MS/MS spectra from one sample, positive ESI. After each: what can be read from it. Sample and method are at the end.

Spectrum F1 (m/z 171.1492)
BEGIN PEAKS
55.0549	0.168 C4H7+
72.0449	0.875 C3H6NO+ (loss of C6H13N)
80.1049	0.077
83.0859	0.249 C6H11+ (loss of C3H8N2O)
89.0714	1.000 C3H9N2O+ (loss of C6H10)
100.1122	0.199 C6H14N+ (loss of C3H5NO)
171.1493	0.816 C9H19N2O+ (precursor)
END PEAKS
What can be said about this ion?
C9H19N2O+; most likely C9H18N2O as [M+H]+. No structure assigned. Retention time: 457 s.
Ranked candidates for C9H18N2O [M+H]+: 3-Cyclohexyl-1,1-dimethylurea, CN(C)C(=O)NC1CCCCC1: 0.28; not listed: 0.72

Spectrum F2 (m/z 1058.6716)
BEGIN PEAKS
303.3226	0.103 C15H39N6+
320.2320	0.083 C16H31N3NaO2+
365.2524	0.050
391.2679	0.192
463.2532	0.066
481.2615	0.147
594.3490	0.115
671.4766	0.069
707.4360	0.097
742.5087	0.128
814.4980	0.074
832.4980	0.085 C44H70N3O12+
945.5847	0.100 C50H81N4O13+
1058.6718	1.000 C53H93N7NaO13+ (precursor)
END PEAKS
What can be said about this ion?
C53H93N7NaO13+; most likely C53H93N7O13 as [M+Na]+. No structure assigned. Class: Peptidomimetics. Retention time: 395 s.
Ranked candidates for C53H93N7O13 [M+Na]+: Surfactin C, CC(C)CCCCCCCCCC1CC(O)=NC(CCC(=O)O)C(O)=NC(CC(C)C)C(O)=NC(CC(C)C)C(O)=NC(C(C)C)C(O)=NC(CC(=O)O)C(O)=NC(CC(C)C)C(O)=NC(CC(C)C)C(=O)O1: 0.18; CC(C)CCCCCCCCCCC1OC(=O)C(CC(C)C)NC(=O)C(CC(C)C)NC(=O)C(CC(=O)O)NC(=O)C(C(C)C)NC(=O)C(CC(C)C)NC(=O)C(CC(C)C)NC(=O)C(CCC(=O)O)NC1=O: 0.10; CCCCCCCCCCCCC1CC(=O)NC(CCC(=O)O)C(=O)NC(CC(C)C)C(=O)NC(CC(C)C)C(=O)NC(C(C)C)C(=O)NC(CC(=O)O)C(=O)NC(CC(C)C)C(=O)NC(CC(C)C)C(=O)O1: 0.07; CCC(C)CCCCCCCCC1CC(O)=NC(CCC(=O)O)C(O)=NC(CC(C)C)C(O)=NC(CC(C)C)C(O)=NC(C(C)C)C(O)=NC(CC(=O)O)C(O)=NC(CC(C)C)C(O)=NC(CC(C)C)C(=O)O1: 0.06; CCC(C)CCCCCCCCC1CC(=O)NC(CCC(=O)O)C(=O)NC(CC(C)C)C(=O)NC(CC(C)C)C(=O)NC(C(C)C)C(=O)NC(CC(=O)O)C(=O)NC(CC(C)C)C(=O)NC(C(C)CC)C(=O)O1: 0.05; not listed: 0.54

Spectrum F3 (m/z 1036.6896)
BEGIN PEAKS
72.0814	0.118 C4H10N+
84.0448	0.185 C4H6NO+
86.0969	1.000 C5H12N+
102.0553	0.158 C4H8NO2+
199.1800	0.247 C11H23N2O+
201.1232	0.212 C9H17N2O3+
220.0844	0.149 C11H12N2O3+•
227.1758	0.185 C12H23N2O2+
328.1864	0.092 C15H26N3O5+
352.2468	0.162 C16H30N7O2+
370.2568	0.165
441.2691	0.131
596.4294	0.091
685.4426	0.088 C39H61N2O8+
END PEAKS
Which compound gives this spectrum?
C53H94N7O13+; most likely C53H93N7O13 as [M+H]+. No structure assigned. Retention time: 391 s.
Ranked candidates for C53H93N7O13 [M+H]+: Surfactin C, CC(C)CCCCCCCCCC1CC(O)=NC(CCC(=O)O)C(O)=NC(CC(C)C)C(O)=NC(CC(C)C)C(O)=NC(C(C)C)C(O)=NC(CC(=O)O)C(O)=NC(CC(C)C)C(O)=NC(CC(C)C)C(=O)O1: 0.30; CCCCCCCCCCCCC1CC(=O)NC(CCC(=O)O)C(=O)NC(CC(C)C)C(=O)NC(CC(C)C)C(=O)NC(C(C)C)C(=O)NC(CC(=O)O)C(=O)NC(CC(C)C)C(=O)NC(CC(C)C)C(=O)O1: 0.15; CC(C)CCCCCCCCCCC1OC(=O)C(CC(C)C)NC(=O)C(CC(C)C)NC(=O)C(CC(=O)O)NC(=O)C(C(C)C)NC(=O)C(CC(C)C)NC(=O)C(CC(C)C)NC(=O)C(CCC(=O)O)NC1=O: 0.07; CCC(C)CCCCCCCCC1CC(O)=NC(CCC(=O)O)C(O)=NC(CC(C)C)C(O)=NC(CC(C)C)C(O)=NC(C(C)C)C(O)=NC(CC(=O)O)C(O)=NC(CC(C)C)C(O)=NC(CC(C)C)C(=O)O1: 0.06; CCC(C)CCCCCCCCC1CC(=O)NC(CCC(=O)O)C(=O)NC(CC(C)C)C(=O)NC(CC(C)C)C(=O)NC(C(C)C)C(=O)NC(CC(=O)O)C(=O)NC(CC(C)C)C(=O)NC(C(C)CC)C(=O)O1: 0.05; not listed: 0.37

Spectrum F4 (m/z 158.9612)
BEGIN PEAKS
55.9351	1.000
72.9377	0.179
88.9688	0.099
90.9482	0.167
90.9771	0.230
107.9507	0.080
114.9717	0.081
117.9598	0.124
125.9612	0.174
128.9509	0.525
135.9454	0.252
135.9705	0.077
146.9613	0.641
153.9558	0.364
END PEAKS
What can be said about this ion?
Likely inorganic or metal-containing ion. Retention time: 497 s.

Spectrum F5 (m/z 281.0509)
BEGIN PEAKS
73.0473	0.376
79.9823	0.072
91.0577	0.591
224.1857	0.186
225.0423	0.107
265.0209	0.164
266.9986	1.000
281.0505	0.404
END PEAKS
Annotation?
Likely siloxane background ion. Retention time: 493 s.

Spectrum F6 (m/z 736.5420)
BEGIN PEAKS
57.0706	0.151 C4H9+
74.0970	1.000 C4H12N+
383.1406	0.043 C27H20NaO+
439.2028	0.072 C31H28NaO+
495.2656	0.106 C35H36NaO+
551.3283	0.055 C39H44NaO+
607.3917	0.034
END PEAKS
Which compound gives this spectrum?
Tentative composition C51H71NNaO+. A better scan would help confirm this. Retention time: 393 s.

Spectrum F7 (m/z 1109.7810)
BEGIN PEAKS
84.0450	0.192 C4H6NO+
86.0969	1.000 C5H12N+
102.0552	0.149 C4H8NO2+
199.1803	0.209 C11H23N2O+
201.1239	0.193 C9H17N2O3+
224.2252	0.077
227.1760	0.185 C12H23N2O2+
229.1169	0.106
328.1856	0.160
352.2473	0.112
370.2557	0.160
441.2682	0.142 C16H37N6O8+
483.3383	0.099
685.4429	0.130 C39H61N2O8+
END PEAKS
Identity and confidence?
C57H105N8O13+; most likely C57H101N7O13 as [M+NH4]+. No structure assigned. Class: Peptidomimetics. Retention time: 381 s.

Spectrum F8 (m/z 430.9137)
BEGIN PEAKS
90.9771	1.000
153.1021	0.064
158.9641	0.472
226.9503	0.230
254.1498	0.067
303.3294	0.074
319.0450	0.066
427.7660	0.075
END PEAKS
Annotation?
Probably not a sample metabolite as such: salt cluster ion, C6H6O12Na7+. Retention time: 445 s.

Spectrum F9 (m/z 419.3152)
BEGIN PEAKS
57.0706	0.504 C4H9+
71.0861	1.000 C5H11+
85.1016	0.460 C6H13+
102.0288	0.050
149.0234	0.878 C8H5O3+
220.1741	0.124
220.2002	0.221
END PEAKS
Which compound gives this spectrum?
C26H43O4+; most likely C26H42O4 as [M+H]+. No structure assigned. Retention time: 492 s.
Ranked candidates for C26H42O4 [M+H]+: Diisononyl phthalate, CC(C)CCCCCCOC(=O)c1ccccc1C(=O)OCCCCCCC(C)C: 0.30; Bis(3,5,5-trimethylhexyl) phthalate, CC(CCOC(=O)c1ccccc1C(=O)OCCC(C)CC(C)(C)C)CC(C)(C)C: 0.05; bis(2,4-dimethylheptyl) benzene-1,2-dicarboxylate, CCCC(C)CC(C)COC(=O)c1ccccc1C(=O)OCC(C)CC(C)CCC: 0.03; not listed: 0.62

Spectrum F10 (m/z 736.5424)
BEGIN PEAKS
57.0705	0.152 C4H9+
63.0435	0.045
74.0970	1.000 C4H12N+
177.0899	0.043
219.1384	0.090
224.1973	0.057
224.2194	0.062
257.8110	0.048
303.3227	0.073
389.2468	0.049
439.2021	0.100
495.2640	0.113
547.2591	0.048
551.3223	0.098
END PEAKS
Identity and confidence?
Tentative composition C51H71NNaO+. A better scan would help confirm this. Retention time: 409 s.

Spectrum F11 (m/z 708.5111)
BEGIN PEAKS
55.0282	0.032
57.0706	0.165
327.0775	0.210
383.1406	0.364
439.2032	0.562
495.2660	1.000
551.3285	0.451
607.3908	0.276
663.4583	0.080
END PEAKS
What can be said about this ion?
Small ions: 57.0706 C4H9+. Formula candidates: C44H71NO4P+ 0.15. Retention time: 399 s.

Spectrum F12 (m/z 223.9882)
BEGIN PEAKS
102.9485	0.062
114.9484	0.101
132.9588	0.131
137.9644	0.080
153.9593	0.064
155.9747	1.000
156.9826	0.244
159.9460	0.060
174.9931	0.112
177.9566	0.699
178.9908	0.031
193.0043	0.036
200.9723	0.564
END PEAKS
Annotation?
Likely inorganic or metal-containing ion. Retention time: 492 s.

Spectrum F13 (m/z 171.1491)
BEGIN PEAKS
55.0548	0.124 C4H7+
70.9715	0.051
72.0449	0.795 C3H6NO+ (loss of C6H13N)
83.0859	0.253 C6H11+ (loss of C3H8N2O)
89.0714	1.000 C3H9N2O+ (loss of C6H10)
100.1122	0.190 C6H14N+ (loss of C3H5NO)
148.0458	0.071
171.1492	0.786 C9H19N2O+ (precursor)
END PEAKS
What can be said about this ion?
C9H19N2O+; most likely C9H18N2O as [M+H]+. No structure assigned. Retention time: 463 s.
Ranked candidates for C9H18N2O [M+H]+: 3-Cyclohexyl-1,1-dimethylurea, CN(C)C(=O)NC1CCCCC1: 0.28; not listed: 0.72

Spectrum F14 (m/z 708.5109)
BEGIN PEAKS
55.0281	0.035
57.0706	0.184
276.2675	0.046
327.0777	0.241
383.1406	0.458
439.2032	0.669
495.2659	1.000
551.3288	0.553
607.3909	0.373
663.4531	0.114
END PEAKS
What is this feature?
Precursor loses C2H7N to 663.4531. Small ions: 57.0706 C4H9+. Retention time: 394 s.

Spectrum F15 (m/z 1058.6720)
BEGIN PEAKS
320.2305	0.116
365.2527	0.048
374.2312	0.039
391.2678	0.185
463.2532	0.075
481.2651	0.139
594.3467	0.095
671.4689	0.091
707.4301	0.087
742.5086	0.105
814.4896	0.071 C36H69N7NaO12+
832.5016	0.087
945.5883	0.090 C47H82N6NaO12+
1058.6711	1.000 C53H93N7NaO13+ (precursor)
END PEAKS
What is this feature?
C53H93N7NaO13+; most likely C53H93N7O13 as [M+Na]+. No structure assigned. Retention time: 385 s.
Ranked candidates for C53H93N7O13 [M+Na]+: Surfactin C, CC(C)CCCCCCCCCC1CC(O)=NC(CCC(=O)O)C(O)=NC(CC(C)C)C(O)=NC(CC(C)C)C(O)=NC(C(C)C)C(O)=NC(CC(=O)O)C(O)=NC(CC(C)C)C(O)=NC(CC(C)C)C(=O)O1: 0.30; CC(C)CCCCCCCCCCC1OC(=O)C(CC(C)C)NC(=O)C(CC(C)C)NC(=O)C(CC(=O)O)NC(=O)C(C(C)C)NC(=O)C(CC(C)C)NC(=O)C(CC(C)C)NC(=O)C(CCC(=O)O)NC1=O: 0.10; CCCCCCCCCCCCC1CC(=O)NC(CCC(=O)O)C(=O)NC(CC(C)C)C(=O)NC(CC(C)C)C(=O)NC(C(C)C)C(=O)NC(CC(=O)O)C(=O)NC(CC(C)C)C(=O)NC(CC(C)C)C(=O)O1: 0.10; CCC(C)CCCCCCCCC1CC(O)=NC(CCC(=O)O)C(O)=NC(CC(C)C)C(O)=NC(CC(C)C)C(O)=NC(C(C)C)C(O)=NC(CC(=O)O)C(O)=NC(CC(C)C)C(O)=NC(CC(C)C)C(=O)O1: 0.06; CCC(C)CCCCCCCCC1CC(=O)NC(CCC(=O)O)C(=O)NC(CC(C)C)C(=O)NC(CC(C)C)C(=O)NC(C(C)C)C(=O)NC(CC(=O)O)C(=O)NC(CC(C)C)C(=O)NC(C(C)CC)C(=O)O1: 0.06; not listed: 0.38

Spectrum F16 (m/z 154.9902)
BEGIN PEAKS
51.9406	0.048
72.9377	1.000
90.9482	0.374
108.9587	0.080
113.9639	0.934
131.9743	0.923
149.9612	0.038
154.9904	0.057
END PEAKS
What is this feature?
Likely inorganic or metal-containing ion. Retention time: 493 s.

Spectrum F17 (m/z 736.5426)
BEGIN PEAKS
57.0534	0.032
57.0705	0.138 C4H9+
74.0970	1.000 C4H12N+
133.0649	0.246 C9H9O+
161.1087	0.037
192.8008	0.033
224.2217	0.105
383.1386	0.035
439.2006	0.080
495.2644	0.100
551.3301	0.048 C39H44NaO+
END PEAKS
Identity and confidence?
Tentative composition C51H71NNaO+. A better scan would help confirm this. Retention time: 383 s.

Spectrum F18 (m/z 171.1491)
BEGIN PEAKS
55.0548	0.100 C4H7+
72.0450	0.914 C3H6NO+ (loss of C6H13N)
83.0861	0.239 C6H11+ (loss of C3H8N2O)
89.0714	1.000 C3H9N2O+ (loss of C6H10)
89.9066	0.035
100.1121	0.039
147.9455	0.073
148.9425	0.034
171.1491	0.938 C9H19N2O+ (precursor)
END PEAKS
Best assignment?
C9H19N2O+; most likely C9H18N2O as [M+H]+. No structure assigned. Retention time: 496 s.
Ranked candidates for C9H18N2O [M+H]+: 3-Cyclohexyl-1,1-dimethylurea, CN(C)C(=O)NC1CCCCC1: 0.28; not listed: 0.72

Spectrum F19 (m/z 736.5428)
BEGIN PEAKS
56.9289	0.042
57.0704	0.099 C4H9+
74.0970	1.000 C4H12N+
224.1888	0.094
236.1487	0.257
410.7342	0.042
439.2005	0.071
474.3796	0.100
495.2659	0.133 C35H36NaO+
498.3710	0.061 C33H49NNaO+
551.3271	0.375
607.3868	0.126
611.8779	0.051
663.4462	0.119
END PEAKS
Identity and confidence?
Tentative composition C51H71NNaO+. A better scan would help confirm this. Retention time: 421 s.

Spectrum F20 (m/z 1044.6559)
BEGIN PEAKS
224.2397	0.083
320.2299	0.113 C13H30N5O4+
360.2159	0.048
365.2482	0.048 C25H33O2+
391.2685	0.201
463.2542	0.072
481.2614	0.149
594.3465	0.094
657.4509	0.044
671.4688	0.074
728.4972	0.056
832.4942	0.058
945.5772	0.055 C48H82N4NaO13+ (loss of C4H9N3)
1044.6572	1.000 C52H91N7NaO13+ (precursor)
END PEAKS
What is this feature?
[M+Na]+ of C52H91N7O13; a weak lead is CC(C)CCCCCCCCCC1CC(=O)NC(CC(=O)O)C(=O)NC(CC(C)C)C(=O)NC(CC(C)C)C(=O)NC(C(C)C)C(=O)NC(C(C)C)C(=O)NC(CCC(=O)O)C(=O)NC(CC(C)C)C(=O)O1 or something close to it. Class: Peptidomimetics. Retention time: 381 s.
Ranked candidates for C52H91N7O13 [M+Na]+: CCC(C)CCCCCCCC1CC(=O)NC(CCC(=O)O)C(=O)NC(CC(C)C)C(=O)NC(CC(C)C)C(=O)NC(C(C)C)C(=O)NC(CC(=O)O)C(=O)NC(CC(C)C)C(=O)NC(CC(C)C)C(=O)O1: 0.07; CCC(C)C1NC(=O)C(CC(C)C)NC(=O)C(CC(=O)O)NC(=O)C(C(C)C)NC(=O)C(CC(C)C)NC(=O)C(CC(C)C)NC(=O)C(CCC(=O)O)NC(=O)CC(CCCCCCCCC(C)C)OC1=O: 0.05; Surfactin B, CC(C)CCCCCCCCC1CC(=O)NC(CCC(=O)O)C(=O)NC(CC(C)C)C(=O)NC(CC(C)C)C(=O)NC(C(C)C)C(=O)NC(CC(=O)O)C(=O)NC(CC(C)C)C(=O)NC(CC(C)C)C(=O)O1: 0.04; CC(C)CCCCCCCCCC1CC(=O)NC(CC(=O)O)C(=O)NC(CC(C)C)C(=O)NC(CC(C)C)C(=O)NC(C(C)C)C(=O)NC(C(C)C)C(=O)NC(CCC(=O)O)C(=O)NC(CC(C)C)C(=O)O1: 0.03; not listed: 0.81

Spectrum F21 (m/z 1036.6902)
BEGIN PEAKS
72.0814	0.124 C4H10N+
84.0450	0.202 C4H6NO+
86.0969	1.000 C5H12N+
102.0554	0.151 C4H8NO2+
130.0501	0.100 C5H8NO3+
199.1805	0.224 C11H23N2O+
201.1234	0.187 C9H17N2O3+
227.1752	0.202 C12H23N2O2+
229.1179	0.118 C10H17N2O4+
328.1856	0.131
352.2481	0.194 C20H34NO4+
370.2591	0.193 C20H36NO5+
441.2701	0.138
483.3412	0.112
END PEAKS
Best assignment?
C53H94N7O13+; most likely C53H93N7O13 as [M+H]+. No structure assigned. Retention time: 386 s.
Ranked candidates for C53H93N7O13 [M+H]+: Surfactin C, CC(C)CCCCCCCCCC1CC(O)=NC(CCC(=O)O)C(O)=NC(CC(C)C)C(O)=NC(CC(C)C)C(O)=NC(C(C)C)C(O)=NC(CC(=O)O)C(O)=NC(CC(C)C)C(O)=NC(CC(C)C)C(=O)O1: 0.30; CCCCCCCCCCCCC1CC(=O)NC(CCC(=O)O)C(=O)NC(CC(C)C)C(=O)NC(CC(C)C)C(=O)NC(C(C)C)C(=O)NC(CC(=O)O)C(=O)NC(CC(C)C)C(=O)NC(CC(C)C)C(=O)O1: 0.15; CC(C)CCCCCCCCCCC1OC(=O)C(CC(C)C)NC(=O)C(CC(C)C)NC(=O)C(CC(=O)O)NC(=O)C(C(C)C)NC(=O)C(CC(C)C)NC(=O)C(CC(C)C)NC(=O)C(CCC(=O)O)NC1=O: 0.07; CCC(C)CCCCCCCCC1CC(O)=NC(CCC(=O)O)C(O)=NC(CC(C)C)C(O)=NC(CC(C)C)C(O)=NC(C(C)C)C(O)=NC(CC(=O)O)C(O)=NC(CC(C)C)C(O)=NC(CC(C)C)C(=O)O1: 0.06; CCC(C)CCCCCCCCC1CC(=O)NC(CCC(=O)O)C(=O)NC(CC(C)C)C(=O)NC(CC(C)C)C(=O)NC(C(C)C)C(=O)NC(CC(=O)O)C(=O)NC(CC(C)C)C(=O)NC(C(C)CC)C(=O)O1: 0.05; not listed: 0.37

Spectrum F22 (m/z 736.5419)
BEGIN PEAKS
57.0706	0.151 C4H9+
74.0970	1.000 C4H12N+
383.1391	0.052
439.2024	0.084 C31H28NaO+
495.2658	0.116 C35H36NaO+
551.3287	0.049 C39H44NaO+
607.3904	0.038
736.5330	0.050
END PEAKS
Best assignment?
Tentative composition C51H71NNaO+. A better scan would help confirm this. Retention time: 398 s.

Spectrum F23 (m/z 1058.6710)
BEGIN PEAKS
320.2307	0.105
365.2523	0.046
374.2303	0.027
391.2679	0.164
463.2526	0.057
481.2634	0.123
594.3467	0.079
671.4715	0.066
707.4303	0.079
742.5087	0.093
814.4937	0.072
832.5038	0.063
945.5879	0.077 C47H82N6NaO12+
1058.6714	1.000 C53H93N7NaO13+ (precursor)
END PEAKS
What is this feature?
C53H93N7NaO13+; most likely C53H93N7O13 as [M+Na]+. No structure assigned. Retention time: 380 s.
Ranked candidates for C53H93N7O13 [M+Na]+: Surfactin C, CC(C)CCCCCCCCCC1CC(O)=NC(CCC(=O)O)C(O)=NC(CC(C)C)C(O)=NC(CC(C)C)C(O)=NC(C(C)C)C(O)=NC(CC(=O)O)C(O)=NC(CC(C)C)C(O)=NC(CC(C)C)C(=O)O1: 0.30; CC(C)CCCCCCCCCCC1OC(=O)C(CC(C)C)NC(=O)C(CC(C)C)NC(=O)C(CC(=O)O)NC(=O)C(C(C)C)NC(=O)C(CC(C)C)NC(=O)C(CC(C)C)NC(=O)C(CCC(=O)O)NC1=O: 0.10; CCCCCCCCCCCCC1CC(=O)NC(CCC(=O)O)C(=O)NC(CC(C)C)C(=O)NC(CC(C)C)C(=O)NC(C(C)C)C(=O)NC(CC(=O)O)C(=O)NC(CC(C)C)C(=O)NC(CC(C)C)C(=O)O1: 0.10; CCC(C)CCCCCCCCC1CC(O)=NC(CCC(=O)O)C(O)=NC(CC(C)C)C(O)=NC(CC(C)C)C(O)=NC(C(C)C)C(O)=NC(CC(=O)O)C(O)=NC(CC(C)C)C(O)=NC(CC(C)C)C(=O)O1: 0.06; CCC(C)CCCCCCCCC1CC(=O)NC(CCC(=O)O)C(=O)NC(CC(C)C)C(=O)NC(CC(C)C)C(=O)NC(C(C)C)C(=O)NC(CC(=O)O)C(=O)NC(CC(C)C)C(=O)NC(C(C)CC)C(=O)O1: 0.06; not listed: 0.38

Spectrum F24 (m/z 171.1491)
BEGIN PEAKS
55.0548	0.123 C4H7+
72.0450	0.874 C3H6NO+ (loss of C6H13N)
83.0860	0.254 C6H11+ (loss of C3H8N2O)
89.0714	1.000 C3H9N2O+ (loss of C6H10)
100.1123	0.088 C6H14N+ (loss of C3H5NO)
107.0709	0.035
147.9448	0.092
171.1492	0.978 C9H19N2O+ (precursor)
END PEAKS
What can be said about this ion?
C9H19N2O+; most likely C9H18N2O as [M+H]+. No structure assigned. Retention time: 491 s.
Ranked candidates for C9H18N2O [M+H]+: 3-Cyclohexyl-1,1-dimethylurea, CN(C)C(=O)NC1CCCCC1: 0.28; not listed: 0.72

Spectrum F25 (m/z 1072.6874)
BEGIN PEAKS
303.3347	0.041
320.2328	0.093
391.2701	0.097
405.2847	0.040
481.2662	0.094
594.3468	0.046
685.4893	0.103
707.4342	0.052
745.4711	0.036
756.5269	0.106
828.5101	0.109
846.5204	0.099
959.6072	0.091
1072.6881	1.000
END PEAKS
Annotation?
Likely Surfactin D, CC(C)CCCCCCCCCCC1CC(=O)NC(CCC(=O)O)C(=O)NC(CC(C)C)C(=O)NC(CC(C)C)C(=O)NC(C(C)C)C(=O)NC(CC(=O)O)C(=O)NC(CC(C)C)C(=O)NC(CC(C)C)C(=O)O1 or a close isomer (C54H95N7O13, [M+Na]+). Class: Peptidomimetics. Retention time: 383 s.
Ranked candidates for C54H95N7O13 [M+Na]+: Surfactin D, CC(C)CCCCCCCCCCC1CC(=O)NC(CCC(=O)O)C(=O)NC(CC(C)C)C(=O)NC(CC(C)C)C(=O)NC(C(C)C)C(=O)NC(CC(=O)O)C(=O)NC(CC(C)C)C(=O)NC(CC(C)C)C(=O)O1: 0.33; CCC(C)CCCCCCCCC1CC(=O)NC(CCC(=O)OC)C(=O)NC(CC(C)C)C(=O)NC(CC(C)C)C(=O)NC(C(C)C)C(=O)NC(CC(=O)O)C(=O)NC(CC(C)C)C(=O)NC(CC(C)C)C(=O)O1: 0.09; CCCC1NC(=O)C(CCC(=O)O)NC(=O)CC(CCCCCCCCCCCC(C)C)OC(=O)C(C(C)C)NC(=O)C(CC(C)C)NC(=O)C(CC(=O)O)NC(=O)C(CC(C)C)NC(=O)C(CC(C)C)NC1=O: 0.07; CCC(C)C1NC(=O)C(CC(C)C)NC(=O)C(CC(=O)O)NC(=O)C(C(C)C)NC(=O)C(CC(C)C)NC(=O)C(CC(C)C)NC(=O)C(CCC(=O)O)NC(=O)CC(CCCCCCCCCCC(C)C)OC1=O (in silico): 0.04; CCC(C)CCCCCCCCC1CC(=O)NC(CCC(=O)OC)C(=O)NC(CC(C)C)C(=O)NC(CC(C)C)C(=O)NC(C(C)C)C(=O)NC(CC(=O)O)C(=O)NC(CC(C)C)C(=O)NC(C(C)CC)C(=O)O1: 0.04; not listed: 0.43

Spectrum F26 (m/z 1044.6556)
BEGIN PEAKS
116.0700	0.053 C5H10NO2+
224.1279	0.083 C12H18NO3+
320.2314	0.090 C16H31N3NaO2+
391.2664	0.147 C16H35N6O5+
463.2571	0.061
481.2648	0.101
594.3496	0.073
657.4611	0.053
685.4432	0.073
686.4421	0.160
707.4373	0.074
728.4963	0.077
931.5746	0.073
1044.6577	1.000 C52H91N7NaO13+ (precursor)
END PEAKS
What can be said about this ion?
C52H91N7NaO13+; most likely C52H91N7O13 as [M+Na]+. No structure assigned. Retention time: 387 s.
Ranked candidates for C52H91N7O13 [M+Na]+: Surfactin, CCCCCCCCCCCC1CC(=O)NC(CCC(=O)O)C(=O)NC(CC(C)C)C(=O)NC(CC(C)C)C(=O)NC(C(C)C)C(=O)NC(CC(=O)O)C(=O)NC(CC(C)C)C(=O)NC(CC(C)C)C(=O)O1: 0.06; CCC(C)CCCCCCCC1CC(=O)NC(CCC(=O)O)C(=O)NC(CC(C)C)C(=O)NC(CC(C)C)C(=O)NC(C(C)C)C(=O)NC(CC(=O)O)C(=O)NC(CC(C)C)C(=O)NC(CC(C)C)C(=O)O1: 0.05; not listed: 0.89

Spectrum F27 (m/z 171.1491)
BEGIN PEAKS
55.0550	0.104 C4H7+
72.0450	1.000 C3H6NO+ (loss of C6H13N)
83.0860	0.196 C6H11+ (loss of C3H8N2O)
89.0714	0.947 C3H9N2O+ (loss of C6H10)
100.1124	0.298 C6H14N+ (loss of C3H5NO)
118.8750	0.049
152.0209	0.060
171.1491	0.857 C9H19N2O+ (precursor)
END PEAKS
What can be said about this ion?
C9H19N2O+; most likely C9H18N2O as [M+H]+. No structure assigned. Retention time: 437 s.
Ranked candidates for C9H18N2O [M+H]+: 3-Cyclohexyl-1,1-dimethylurea, CN(C)C(=O)NC1CCCCC1: 0.28; not listed: 0.72

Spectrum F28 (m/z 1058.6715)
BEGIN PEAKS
303.3218	0.050
320.2303	0.098
365.2532	0.041
391.2682	0.167
463.2543	0.060
481.2632	0.123
594.3408	0.066
671.4728	0.069
707.4290	0.086 C32H64N2NaO13+
742.5056	0.093
814.4938	0.054
832.5087	0.066
945.5884	0.076 C47H82N6NaO12+
1058.6713	1.000 C53H93N7NaO13+ (precursor)
END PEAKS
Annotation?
C53H93N7NaO13+; most likely C53H93N7O13 as [M+Na]+. No structure assigned. Retention time: 390 s.
Ranked candidates for C53H93N7O13 [M+Na]+: Surfactin C, CC(C)CCCCCCCCCC1CC(O)=NC(CCC(=O)O)C(O)=NC(CC(C)C)C(O)=NC(CC(C)C)C(O)=NC(C(C)C)C(O)=NC(CC(=O)O)C(O)=NC(CC(C)C)C(O)=NC(CC(C)C)C(=O)O1: 0.30; CC(C)CCCCCCCCCCC1OC(=O)C(CC(C)C)NC(=O)C(CC(C)C)NC(=O)C(CC(=O)O)NC(=O)C(C(C)C)NC(=O)C(CC(C)C)NC(=O)C(CC(C)C)NC(=O)C(CCC(=O)O)NC1=O: 0.10; CCCCCCCCCCCCC1CC(=O)NC(CCC(=O)O)C(=O)NC(CC(C)C)C(=O)NC(CC(C)C)C(=O)NC(C(C)C)C(=O)NC(CC(=O)O)C(=O)NC(CC(C)C)C(=O)NC(CC(C)C)C(=O)O1: 0.10; CCC(C)CCCCCCCCC1CC(O)=NC(CCC(=O)O)C(O)=NC(CC(C)C)C(O)=NC(CC(C)C)C(O)=NC(C(C)C)C(O)=NC(CC(=O)O)C(O)=NC(CC(C)C)C(O)=NC(CC(C)C)C(=O)O1: 0.06; CCC(C)CCCCCCCCC1CC(=O)NC(CCC(=O)O)C(=O)NC(CC(C)C)C(=O)NC(CC(C)C)C(=O)NC(C(C)C)C(=O)NC(CC(=O)O)C(=O)NC(CC(C)C)C(=O)NC(C(C)CC)C(=O)O1: 0.06; not listed: 0.38

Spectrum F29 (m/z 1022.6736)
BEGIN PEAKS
72.0814	0.185 C4H10N+
84.0450	0.102 C4H6NO+
86.0969	1.000 C5H12N+
102.0555	0.163 C4H8NO2+
130.0500	0.092 C5H8NO3+
199.1806	0.259 C11H23N2O+
201.1233	0.180 C9H17N2O3+
222.9778	0.228
227.1754	0.147 C12H23N2O2+
229.1173	0.114 C8H15N5O3+•
338.2316	0.094
356.2443	0.118
441.2665	0.111
469.3248	0.086 C20H45N4O8+
END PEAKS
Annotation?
C52H92N7O13+; most likely C52H91N7O13 as [M+H]+. No structure assigned. Class: Peptidomimetics. Retention time: 387 s.
Ranked candidates for C52H91N7O13 [M+H]+: Surfactin B, CC(C)CCCCCCCCC1CC(=O)NC(CCC(=O)O)C(=O)NC(CC(C)C)C(=O)NC(CC(C)C)C(=O)NC(C(C)C)C(=O)NC(CC(=O)O)C(=O)NC(CC(C)C)C(=O)NC(CC(C)C)C(=O)O1: 0.30; CCC(C)CCCCCCCC1CC(=O)NC(CCC(=O)O)C(=O)NC(CC(C)C)C(=O)NC(CC(C)C)C(=O)NC(C(C)C)C(=O)NC(CC(=O)O)C(=O)NC(CC(C)C)C(=O)NC(CC(C)C)C(=O)O1: 0.13; CCC(C)C1NC(=O)C(CC(C)C)NC(=O)C(CC(=O)O)NC(=O)C(C(C)C)NC(=O)C(CC(C)C)NC(=O)C(CC(C)C)NC(=O)C(CCC(=O)O)NC(=O)CC(CCCCCCCCC(C)C)OC1=O: 0.12; Surfactin, CCCCCCCCCCCC1CC(=O)NC(CCC(=O)O)C(=O)NC(CC(C)C)C(=O)NC(CC(C)C)C(=O)NC(C(C)C)C(=O)NC(CC(=O)O)C(=O)NC(CC(C)C)C(=O)NC(CC(C)C)C(=O)O1: 0.10; not listed: 0.35

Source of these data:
The study covers: Botrytis cinerea, Bacillus subtilis
MS platform: Q Exactive HF
Method: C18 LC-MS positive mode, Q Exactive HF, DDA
Study: Botrytis-Bacillus - Interaction
MassIVE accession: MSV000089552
